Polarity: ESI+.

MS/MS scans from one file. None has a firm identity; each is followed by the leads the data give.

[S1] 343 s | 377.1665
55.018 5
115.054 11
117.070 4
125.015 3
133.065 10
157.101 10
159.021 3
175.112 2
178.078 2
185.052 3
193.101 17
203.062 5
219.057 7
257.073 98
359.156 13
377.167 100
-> Tentative composition C24H26O2P+. Likely class: Benzene and substituted derivatives. Confidence 0.80.
Assigned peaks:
219.057 = C12H12O2P+
257.073 = C15H14O2P+
377.167 = C24H26O2P+ (precursor)

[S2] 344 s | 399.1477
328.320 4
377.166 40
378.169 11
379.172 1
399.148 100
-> Tentative composition C24H25NaO2P+. This ion alone may not settle the call.

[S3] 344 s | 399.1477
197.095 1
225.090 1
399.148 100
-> Tentative composition C24H25NaO2P+. This ion alone may not settle the call.

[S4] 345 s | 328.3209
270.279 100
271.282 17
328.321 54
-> Composition C20H42NO2+; not identified further. This scan alone may not settle the call. Confidence 0.98.
Assigned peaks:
270.279 = C17H36NO+ (C3H6O lost)
328.321 = C20H42NO2+ (precursor)

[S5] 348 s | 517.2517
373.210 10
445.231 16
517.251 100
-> Tentative composition C25H38N2NaO8+. Confidence 0.69.
Assigned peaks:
373.210 = C19H30N2NaO4+
445.231 = C22H34N2NaO6+ (C3H4O2 lost)
517.251 = C25H38N2NaO8+ (precursor)

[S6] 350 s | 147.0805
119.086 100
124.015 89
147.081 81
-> Composition C10H11O+; not identified further. Confidence 0.98.
Assigned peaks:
119.086 = C9H11+ (CO lost)
147.081 = C10H11O+ (precursor)

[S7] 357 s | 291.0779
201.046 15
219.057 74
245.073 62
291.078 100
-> Tentative composition C15H16O4P+. Likely class: Benzene and substituted derivatives. Confidence 0.69.
Structure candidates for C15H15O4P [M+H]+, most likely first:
2-diphenylphosphoryloxypropanoic acid, CC(OP(=O)(c1ccccc1)c1ccccc1)C(=O)O 0.45
3-diphenylphosphoryl-2-hydroxypropanoic acid, O=C(O)C(O)CP(=O)(c1ccccc1)c1ccccc1 0.11
other 0.44

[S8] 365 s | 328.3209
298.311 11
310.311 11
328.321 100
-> Composition C20H42NO2+; not identified further. Confidence 1.00.
Assigned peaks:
298.311 = C19H40NO+ (CH2O lost)
310.311 = C20H40NO+ (H2O lost)
328.321 = C20H42NO2+ (precursor)

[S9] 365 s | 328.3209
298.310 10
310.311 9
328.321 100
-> Composition C20H42NO2+; not identified further. Confidence 1.00.
Assigned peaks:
298.310 = C19H40NO+ (CH2O lost)
310.311 = C20H40NO+ (H2O lost)
328.321 = C20H42NO2+ (precursor)

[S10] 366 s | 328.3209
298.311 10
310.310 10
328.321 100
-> Composition C20H42NO2+; not identified further. Confidence 1.00.
Assigned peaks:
298.311 = C19H40NO+ (CH2O lost)
310.310 = C20H40NO+ (H2O lost)
328.321 = C20H42NO2+ (precursor)

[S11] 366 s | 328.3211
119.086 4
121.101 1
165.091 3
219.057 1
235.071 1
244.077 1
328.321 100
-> Composition C20H42NO2+; not identified further.

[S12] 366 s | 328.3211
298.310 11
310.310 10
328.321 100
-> Composition C20H42NO2+; not identified further. Confidence 1.00.
Assigned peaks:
298.310 = C19H40NO+ (CH2O lost)
310.310 = C20H40NO+ (H2O lost)
328.321 = C20H42NO2+ (precursor)

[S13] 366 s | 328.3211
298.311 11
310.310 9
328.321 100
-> Composition C20H42NO2+; not identified further. Confidence 1.00.
Assigned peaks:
298.311 = C19H40NO+ (CH2O lost)
310.310 = C20H40NO+ (H2O lost)
328.321 = C20H42NO2+ (precursor)

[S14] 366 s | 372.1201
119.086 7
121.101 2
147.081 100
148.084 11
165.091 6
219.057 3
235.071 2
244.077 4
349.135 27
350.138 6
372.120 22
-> Tentative composition C22H21NaO2P+. The selected precursor is its M+1 isotope peak.

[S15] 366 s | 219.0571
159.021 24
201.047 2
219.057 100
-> Tentative composition C12H12O2P+.

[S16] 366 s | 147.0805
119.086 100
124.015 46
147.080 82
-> Composition C10H11O+; not identified further. Confidence 0.98.
Assigned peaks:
119.086 = C9H11+ (CO lost)
147.080 = C10H11O+ (precursor)

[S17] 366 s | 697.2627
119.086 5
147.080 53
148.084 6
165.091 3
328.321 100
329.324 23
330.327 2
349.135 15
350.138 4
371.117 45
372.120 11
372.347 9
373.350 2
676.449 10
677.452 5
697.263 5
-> Tentative composition C44H43O4P2+. This scan alone may not settle the call.

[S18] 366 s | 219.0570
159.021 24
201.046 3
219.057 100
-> Tentative composition C12H12O2P+.

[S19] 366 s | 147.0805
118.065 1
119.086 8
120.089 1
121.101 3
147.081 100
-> Likely formula C10H10O ([M+H]+, ion C10H11O+). Confidence 0.83.
Assigned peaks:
119.086 = C9H11+ (CO lost)
147.081 = C10H11O+ (precursor)

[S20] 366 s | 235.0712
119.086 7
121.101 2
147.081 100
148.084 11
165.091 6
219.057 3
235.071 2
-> Unassigned.

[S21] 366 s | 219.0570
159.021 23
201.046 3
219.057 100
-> Tentative composition C12H12O2P+.

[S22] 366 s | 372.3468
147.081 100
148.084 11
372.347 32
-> Tentative composition C22H46NO3+. This scan alone may not settle the call.
